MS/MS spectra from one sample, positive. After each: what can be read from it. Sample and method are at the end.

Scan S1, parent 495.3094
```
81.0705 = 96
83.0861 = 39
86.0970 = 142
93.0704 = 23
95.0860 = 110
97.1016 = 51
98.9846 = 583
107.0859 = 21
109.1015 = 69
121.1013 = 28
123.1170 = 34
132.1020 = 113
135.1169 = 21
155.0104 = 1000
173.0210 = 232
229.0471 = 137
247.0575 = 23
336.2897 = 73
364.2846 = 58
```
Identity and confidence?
Fragments with one fitting formula: 109.1015 C8H13+, 97.1016 C7H13+, 95.0860 C7H11+, 86.0970 C5H12N+, 81.0705 C6H9+. tR 10.0 min.

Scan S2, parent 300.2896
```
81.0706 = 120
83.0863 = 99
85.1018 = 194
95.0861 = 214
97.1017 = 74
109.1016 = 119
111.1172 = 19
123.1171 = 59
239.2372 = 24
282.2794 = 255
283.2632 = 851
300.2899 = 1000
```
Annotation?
Likely Palmitoylethanolamide, CCCCCCCCCCCCCCCC(=O)NCCO or a close isomer (C18H37NO2, [M+H]+). Class: Organonitrogen compounds. tR 10.0 min.
Peak assignments: 81.0706 C6H9+; 83.0863 C6H11+; 85.1018 C6H13+; 95.0861 C7H11+; 97.1017 C7H13+; 109.1016 C8H13+; 123.1171 C9H15+; 282.2794 C18H36NO+ (H2O lost); 283.2632 C18H35O2+ (NH3 lost); 300.2899 C18H38NO2+ precursor
Ranked candidates for C18H37NO2 [M+H]+: Palmitoylethanolamide, CCCCCCCCCCCCCCCC(=O)NCCO: 0.76; 2-aminoethyl hexadecanoate, CCCCCCCCCCCCCCCC(=O)OCCN: 0.04; not listed: 0.20

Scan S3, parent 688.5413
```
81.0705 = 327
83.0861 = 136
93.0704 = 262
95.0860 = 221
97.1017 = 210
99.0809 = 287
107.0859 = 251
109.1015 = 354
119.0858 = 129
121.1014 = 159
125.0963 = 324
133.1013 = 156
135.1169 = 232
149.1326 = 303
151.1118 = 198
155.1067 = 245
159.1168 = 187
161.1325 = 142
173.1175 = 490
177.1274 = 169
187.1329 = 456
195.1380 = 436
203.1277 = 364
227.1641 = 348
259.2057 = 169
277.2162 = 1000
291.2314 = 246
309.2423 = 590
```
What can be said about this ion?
Fragments with one fitting formula: 161.1325 C12H17+, 159.1168 C12H15+, 149.1326 C11H17+, 135.1169 C10H15+, 133.1013 C10H13+, 121.1014 C9H13+, 119.0858 C9H11+, 109.1015 C8H13+, 107.0859 C8H11+, 99.0809 C6H11O+, 97.1017 C7H13+, 95.0860 C7H11+, 93.0704 C7H9+, 83.0861 C6H11+, 81.0705 C6H9+. Tentative formulas, best first: C42H75NO4P+ (100% of fragment height). tR 10.0 min.

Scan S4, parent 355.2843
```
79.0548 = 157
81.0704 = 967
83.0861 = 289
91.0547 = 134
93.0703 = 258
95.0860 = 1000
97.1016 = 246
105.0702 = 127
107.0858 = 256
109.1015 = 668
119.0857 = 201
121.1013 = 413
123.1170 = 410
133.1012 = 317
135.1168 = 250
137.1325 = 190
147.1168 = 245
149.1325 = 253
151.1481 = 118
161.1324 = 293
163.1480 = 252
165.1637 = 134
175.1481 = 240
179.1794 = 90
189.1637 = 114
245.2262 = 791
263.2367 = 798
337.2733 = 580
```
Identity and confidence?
Ion C21H39O4+, likely [M+H]+ of C21H38O4; structure open. tR 10.0 min.
Peak assignments: 79.0548 C6H7+; 81.0704 C6H9+; 83.0861 C6H11+; 91.0547 C7H7+; 93.0703 C7H9+; 95.0860 C7H11+; 97.1016 C7H13+; 105.0702 C8H9+; 107.0858 C8H11+; 109.1015 C8H13+; 119.0857 C9H11+; 121.1013 C9H13+; 123.1170 C9H15+; 133.1012 C10H13+; 135.1168 C10H15+; 137.1325 C10H17+; 147.1168 C11H15+; 149.1325 C11H17+; 151.1481 C11H19+; 161.1324 C12H17+; 163.1480 C12H19+; 165.1637 C12H21+; 175.1481 C13H19+; 179.1794 C13H23+; 189.1637 C14H21+; 245.2262 C18H29+; 263.2367 C18H31O+ (C3H8O3 lost); 337.2733 C21H37O3+ (H2O lost)

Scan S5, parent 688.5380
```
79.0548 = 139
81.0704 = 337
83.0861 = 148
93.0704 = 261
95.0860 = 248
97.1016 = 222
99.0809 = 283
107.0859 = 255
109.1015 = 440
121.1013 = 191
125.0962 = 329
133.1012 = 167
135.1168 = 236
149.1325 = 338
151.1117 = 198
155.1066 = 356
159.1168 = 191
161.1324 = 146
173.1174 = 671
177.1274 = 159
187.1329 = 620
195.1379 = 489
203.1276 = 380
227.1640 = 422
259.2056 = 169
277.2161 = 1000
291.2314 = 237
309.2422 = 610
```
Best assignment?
Fragments with one fitting formula: 161.1324 C12H17+, 159.1168 C12H15+, 149.1325 C11H17+, 135.1168 C10H15+, 133.1012 C10H13+, 121.1013 C9H13+, 109.1015 C8H13+, 107.0859 C8H11+, 99.0809 C6H11O+, 97.1016 C7H13+, 95.0860 C7H11+, 93.0704 C7H9+, 83.0861 C6H11+, 81.0704 C6H9+, 79.0548 C6H7+. Tentative formulas, best first: C38H74NO9+ (100% of fragment height). tR 10.0 min.

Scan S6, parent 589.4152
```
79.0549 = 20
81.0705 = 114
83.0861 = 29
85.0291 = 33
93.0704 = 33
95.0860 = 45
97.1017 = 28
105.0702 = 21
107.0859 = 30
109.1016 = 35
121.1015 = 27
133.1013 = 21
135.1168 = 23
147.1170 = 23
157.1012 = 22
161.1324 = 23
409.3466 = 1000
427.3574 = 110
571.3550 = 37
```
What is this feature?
Fragments with one fitting formula: 81.0705 C6H9+. Tentative formulas, best first: C32H61O7S+ (96% of fragment height). tR 10.0 min.

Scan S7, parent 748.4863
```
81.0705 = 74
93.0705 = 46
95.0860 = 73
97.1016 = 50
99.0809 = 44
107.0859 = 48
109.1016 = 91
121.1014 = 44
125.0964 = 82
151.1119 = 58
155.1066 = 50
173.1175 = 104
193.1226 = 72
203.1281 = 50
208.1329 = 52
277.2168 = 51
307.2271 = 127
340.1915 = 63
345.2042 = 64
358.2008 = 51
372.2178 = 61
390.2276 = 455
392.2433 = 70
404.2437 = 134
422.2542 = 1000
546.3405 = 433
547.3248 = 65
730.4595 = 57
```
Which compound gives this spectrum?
Ion formula probably C38H70NO13+. tR 10.0 min.
Peak assignments: 81.0705 C6H9+; 93.0705 C7H9+; 95.0860 C7H11+; 97.1016 C7H13+; 99.0809 C6H11O+; 107.0859 C8H11+; 109.1016 C8H13+; 121.1014 C9H13+; 125.0964 C8H13O+; 151.1119 C10H15O+; 155.1066 C9H15O2+; 173.1175 C9H17O3+; 193.1226 C12H17O2+; 203.1281 C10H19O4+; 208.1329 C12H18NO2+; 277.2168 C18H29O2+; 307.2271 C19H31O3+; 340.1915 C21H26NO3+; 358.2008 C21H28NO4+; 372.2178 C22H30NO4+; 390.2276 C22H32NO5+; 392.2433 C22H34NO5+; 404.2437 C23H34NO5+; 546.3405 C28H50O10+•

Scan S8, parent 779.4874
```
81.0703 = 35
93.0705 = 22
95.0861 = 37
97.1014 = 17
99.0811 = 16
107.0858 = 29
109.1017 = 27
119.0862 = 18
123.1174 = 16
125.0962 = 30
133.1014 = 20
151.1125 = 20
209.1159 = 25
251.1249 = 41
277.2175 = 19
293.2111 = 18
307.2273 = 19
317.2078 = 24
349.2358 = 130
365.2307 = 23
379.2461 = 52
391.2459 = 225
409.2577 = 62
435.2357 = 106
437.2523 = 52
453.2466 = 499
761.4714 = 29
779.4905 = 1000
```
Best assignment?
Fragments with one fitting formula: 109.1017 C8H13+, 107.0858 C8H11+, 95.0861 C7H11+, 81.0703 C6H9+. tR 10.0 min.

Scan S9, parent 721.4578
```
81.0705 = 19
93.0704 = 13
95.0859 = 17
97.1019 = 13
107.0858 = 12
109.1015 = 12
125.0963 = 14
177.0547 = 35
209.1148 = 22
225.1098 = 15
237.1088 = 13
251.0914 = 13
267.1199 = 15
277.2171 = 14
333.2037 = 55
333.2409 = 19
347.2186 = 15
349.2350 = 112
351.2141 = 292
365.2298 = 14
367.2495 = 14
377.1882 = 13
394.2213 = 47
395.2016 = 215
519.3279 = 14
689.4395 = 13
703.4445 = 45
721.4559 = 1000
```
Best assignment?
Fragments with one fitting formula: 95.0859 C7H11+, 81.0705 C6H9+. tR 10.1 min.

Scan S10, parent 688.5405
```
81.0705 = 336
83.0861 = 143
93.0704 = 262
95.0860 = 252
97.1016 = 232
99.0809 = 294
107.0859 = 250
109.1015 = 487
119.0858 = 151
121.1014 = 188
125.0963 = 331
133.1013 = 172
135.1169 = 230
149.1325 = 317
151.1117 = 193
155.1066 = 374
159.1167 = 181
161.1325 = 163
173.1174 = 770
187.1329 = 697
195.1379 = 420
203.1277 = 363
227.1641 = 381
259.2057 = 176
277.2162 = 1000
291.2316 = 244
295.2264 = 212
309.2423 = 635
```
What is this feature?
Fragments with one fitting formula: 161.1325 C12H17+, 159.1167 C12H15+, 149.1325 C11H17+, 135.1169 C10H15+, 133.1013 C10H13+, 121.1014 C9H13+, 119.0858 C9H11+, 109.1015 C8H13+, 107.0859 C8H11+, 99.0809 C6H11O+, 97.1016 C7H13+, 95.0860 C7H11+, 93.0704 C7H9+, 83.0861 C6H11+, 81.0705 C6H9+. tR 10.1 min.

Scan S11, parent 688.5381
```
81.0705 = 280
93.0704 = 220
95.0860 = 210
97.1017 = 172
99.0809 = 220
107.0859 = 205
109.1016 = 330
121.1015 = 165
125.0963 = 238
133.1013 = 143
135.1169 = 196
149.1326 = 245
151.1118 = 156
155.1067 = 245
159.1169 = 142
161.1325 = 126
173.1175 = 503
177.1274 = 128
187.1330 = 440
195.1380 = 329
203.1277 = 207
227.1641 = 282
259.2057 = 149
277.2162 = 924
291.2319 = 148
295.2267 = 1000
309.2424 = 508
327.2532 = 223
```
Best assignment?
Fragments with one fitting formula: 161.1325 C12H17+, 159.1169 C12H15+, 149.1326 C11H17+, 135.1169 C10H15+, 133.1013 C10H13+, 121.1015 C9H13+, 109.1016 C8H13+, 107.0859 C8H11+, 99.0809 C6H11O+, 97.1017 C7H13+, 95.0860 C7H11+, 93.0704 C7H9+, 81.0705 C6H9+. Tentative formulas, best first: C38H74NO9+ (100% of fragment height). tR 10.1 min.

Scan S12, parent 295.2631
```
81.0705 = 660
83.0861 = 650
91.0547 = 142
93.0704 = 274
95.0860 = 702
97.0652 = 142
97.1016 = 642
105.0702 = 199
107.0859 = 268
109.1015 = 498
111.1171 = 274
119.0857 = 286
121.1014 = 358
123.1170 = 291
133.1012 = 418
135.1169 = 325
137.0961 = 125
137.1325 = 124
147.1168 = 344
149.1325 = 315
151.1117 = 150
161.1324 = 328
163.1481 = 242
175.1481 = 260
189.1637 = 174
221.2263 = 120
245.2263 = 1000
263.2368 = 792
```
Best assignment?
Ion C19H35O2+, likely [M+H]+ of C19H34O2; structure open. tR 10.1 min.
Peak assignments: 81.0705 C6H9+; 83.0861 C6H11+; 91.0547 C7H7+; 93.0704 C7H9+; 95.0860 C7H11+; 97.0652 C6H9O+; 97.1016 C7H13+; 105.0702 C8H9+; 107.0859 C8H11+; 109.1015 C8H13+; 111.1171 C8H15+; 119.0857 C9H11+; 121.1014 C9H13+; 123.1170 C9H15+; 133.1012 C10H13+; 135.1169 C10H15+; 137.0961 C9H13O+; 137.1325 C10H17+; 147.1168 C11H15+; 149.1325 C11H17+; 151.1117 C10H15O+; 161.1324 C12H17+; 163.1481 C12H19+; 221.2263 C16H29+ (C3H6O2 lost); 245.2263 C18H29+ (CH6O2 lost); 263.2368 C18H31O+ (CH4O lost)

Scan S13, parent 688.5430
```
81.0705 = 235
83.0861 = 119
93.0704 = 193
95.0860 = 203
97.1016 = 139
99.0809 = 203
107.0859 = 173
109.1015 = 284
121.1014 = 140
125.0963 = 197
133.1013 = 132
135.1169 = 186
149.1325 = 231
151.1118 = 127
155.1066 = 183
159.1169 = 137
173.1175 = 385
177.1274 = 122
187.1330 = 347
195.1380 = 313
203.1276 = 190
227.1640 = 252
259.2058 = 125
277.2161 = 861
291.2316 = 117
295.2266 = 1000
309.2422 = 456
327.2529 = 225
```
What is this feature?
Fragments with one fitting formula: 159.1169 C12H15+, 149.1325 C11H17+, 135.1169 C10H15+, 133.1013 C10H13+, 121.1014 C9H13+, 109.1015 C8H13+, 107.0859 C8H11+, 99.0809 C6H11O+, 97.1016 C7H13+, 95.0860 C7H11+, 93.0704 C7H9+, 83.0861 C6H11+, 81.0705 C6H9+. Tentative formulas, best first: C42H75NO4P+ (100% of fragment height). tR 10.1 min.

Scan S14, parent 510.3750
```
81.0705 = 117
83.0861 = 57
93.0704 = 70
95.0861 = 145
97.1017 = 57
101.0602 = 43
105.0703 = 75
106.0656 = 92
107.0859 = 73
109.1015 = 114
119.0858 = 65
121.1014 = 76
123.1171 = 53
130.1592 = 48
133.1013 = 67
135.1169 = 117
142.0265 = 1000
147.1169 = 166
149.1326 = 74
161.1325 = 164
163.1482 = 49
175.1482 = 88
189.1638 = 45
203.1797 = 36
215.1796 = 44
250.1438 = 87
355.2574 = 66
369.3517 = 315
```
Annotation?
Fragments with one fitting formula: 161.1325 C12H17+, 149.1326 C11H17+, 147.1169 C11H15+, 135.1169 C10H15+, 133.1013 C10H13+, 123.1171 C9H15+, 121.1014 C9H13+, 119.0858 C9H11+, 109.1015 C8H13+, 107.0859 C8H11+, 106.0656 C7H8N+, 105.0703 C8H9+, 97.1017 C7H13+, 95.0861 C7H11+, 93.0704 C7H9+, 83.0861 C6H11+, 81.0705 C6H9+. tR 10.2 min.

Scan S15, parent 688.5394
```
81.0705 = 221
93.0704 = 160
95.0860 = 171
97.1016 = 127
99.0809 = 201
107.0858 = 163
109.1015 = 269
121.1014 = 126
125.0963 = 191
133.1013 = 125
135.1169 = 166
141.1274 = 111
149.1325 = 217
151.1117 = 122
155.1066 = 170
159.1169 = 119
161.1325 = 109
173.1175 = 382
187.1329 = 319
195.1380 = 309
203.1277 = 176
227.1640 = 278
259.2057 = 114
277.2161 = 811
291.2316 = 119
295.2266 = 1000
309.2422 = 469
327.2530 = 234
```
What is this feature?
Fragments with one fitting formula: 161.1325 C12H17+, 159.1169 C12H15+, 149.1325 C11H17+, 135.1169 C10H15+, 133.1013 C10H13+, 121.1014 C9H13+, 109.1015 C8H13+, 107.0858 C8H11+, 99.0809 C6H11O+, 97.1016 C7H13+, 95.0860 C7H11+, 93.0704 C7H9+, 81.0705 C6H9+. Tentative formulas, best first: C38H74NO9+ (100% of fragment height). tR 10.2 min.

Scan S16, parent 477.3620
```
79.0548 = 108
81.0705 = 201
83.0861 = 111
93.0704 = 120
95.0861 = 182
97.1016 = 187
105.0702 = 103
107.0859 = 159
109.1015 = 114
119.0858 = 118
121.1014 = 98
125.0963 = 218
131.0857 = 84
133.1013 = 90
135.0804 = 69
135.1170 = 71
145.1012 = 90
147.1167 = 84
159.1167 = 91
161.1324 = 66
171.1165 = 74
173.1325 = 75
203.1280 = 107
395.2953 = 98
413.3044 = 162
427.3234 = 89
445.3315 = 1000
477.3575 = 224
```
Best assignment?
Fragments with one fitting formula: 173.1325 C13H17+, 171.1165 C13H15+, 161.1324 C12H17+, 159.1167 C12H15+, 147.1167 C11H15+, 145.1012 C11H13+, 135.1170 C10H15+, 133.1013 C10H13+, 131.0857 C10H11+, 125.0963 C8H13O+, 121.1014 C9H13+, 119.0858 C9H11+, 109.1015 C8H13+, 107.0859 C8H11+, 105.0702 C8H9+, 97.1016 C7H13+, 95.0861 C7H11+, 93.0704 C7H9+, 83.0861 C6H11+, 81.0705 C6H9+, 79.0548 C6H7+. tR 10.2 min.

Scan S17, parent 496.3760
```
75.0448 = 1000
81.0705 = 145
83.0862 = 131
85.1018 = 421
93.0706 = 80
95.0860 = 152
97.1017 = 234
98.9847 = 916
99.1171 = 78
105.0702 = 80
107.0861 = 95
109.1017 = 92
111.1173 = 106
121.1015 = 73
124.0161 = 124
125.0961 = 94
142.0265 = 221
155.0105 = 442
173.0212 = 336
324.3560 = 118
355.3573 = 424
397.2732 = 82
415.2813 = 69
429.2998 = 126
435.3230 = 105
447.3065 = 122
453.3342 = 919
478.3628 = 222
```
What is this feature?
Tentatively the lipid LPE O-20:0 (C25H54NO6P, [M+H]+). tR 10.2 min.
Peak assignments: 75.0448 C3H7O2+; 81.0705 C6H9+; 83.0862 C6H11+; 85.1018 C6H13+; 93.0706 C7H9+; 95.0860 C7H11+; 97.1017 C7H13+; 98.9847 H4O4P+; 99.1171 C7H15+; 105.0702 C8H9+; 107.0861 C8H11+; 109.1017 C8H13+; 111.1173 C8H15+; 121.1015 C9H13+; 124.0161 C2H7NO3P+; 125.0961 C8H13O+; 142.0265 C2H9NO4P+; 155.0105 C3H8O5P+; 173.0212 C3H10O6P+; 355.3573 C23H47O2+; 397.2732 C19H42O6P+ (C6H13N lost); 435.3230 C23H48O5P+ (C2H7NO lost); 453.3342 C23H50O6P+ (C2H5N lost)

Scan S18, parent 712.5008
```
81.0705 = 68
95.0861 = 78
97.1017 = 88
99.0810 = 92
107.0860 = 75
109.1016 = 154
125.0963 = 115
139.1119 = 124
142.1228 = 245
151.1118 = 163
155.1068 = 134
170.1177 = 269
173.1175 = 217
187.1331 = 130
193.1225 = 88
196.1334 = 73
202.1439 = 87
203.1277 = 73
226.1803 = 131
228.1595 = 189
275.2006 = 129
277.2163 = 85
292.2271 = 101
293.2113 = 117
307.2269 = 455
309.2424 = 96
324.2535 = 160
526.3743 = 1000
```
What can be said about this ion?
Ion formula probably C39H70NO10+. tR 10.2 min.
Peak assignments: 81.0705 C6H9+; 95.0861 C7H11+; 97.1017 C7H13+; 99.0810 C6H11O+; 107.0860 C8H11+; 109.1016 C8H13+; 125.0963 C8H13O+; 139.1119 C9H15O+; 142.1228 C8H16NO+; 151.1118 C10H15O+; 155.1068 C9H15O2+; 170.1177 C9H16NO2+; 173.1175 C9H17O3+; 187.1331 C10H19O3+; 193.1225 C12H17O2+; 196.1334 C11H18NO2+; 202.1439 C10H20NO3+; 203.1277 C10H19O4+; 226.1803 C13H24NO2+; 228.1595 C12H22NO3+; 275.2006 C18H27O2+; 277.2163 C18H29O2+; 292.2271 C18H30NO2+; 293.2113 C18H29O3+; 307.2269 C19H31O3+; 309.2424 C19H33O3+; 324.2535 C19H34NO3+; 526.3743 C29H52NO7+

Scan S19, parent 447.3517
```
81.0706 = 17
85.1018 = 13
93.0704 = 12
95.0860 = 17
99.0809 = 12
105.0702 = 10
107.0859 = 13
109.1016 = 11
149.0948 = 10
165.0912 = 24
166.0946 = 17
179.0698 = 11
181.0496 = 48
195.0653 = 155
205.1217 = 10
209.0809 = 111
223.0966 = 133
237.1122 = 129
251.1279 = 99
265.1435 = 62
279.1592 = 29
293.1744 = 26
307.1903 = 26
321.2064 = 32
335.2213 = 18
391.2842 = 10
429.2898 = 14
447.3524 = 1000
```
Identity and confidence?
Fragments with one fitting formula: 109.1016 C8H13+, 107.0859 C8H11+, 105.0702 C8H9+, 99.0809 C6H11O+, 95.0860 C7H11+, 93.0704 C7H9+, 85.1018 C6H13+, 81.0706 C6H9+. tR 10.3 min.

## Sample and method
Sample origin: Mus musculus
Instrument: Q Exactive
Preparation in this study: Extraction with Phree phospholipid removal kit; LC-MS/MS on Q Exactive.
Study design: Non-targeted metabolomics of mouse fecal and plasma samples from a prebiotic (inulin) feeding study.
Treatment: inulin prebiotic
Extract: Phree phospholipid removal kit
Material: feces
Study: Plasma and Fecal Samples
Tags: metabolomics, plasma
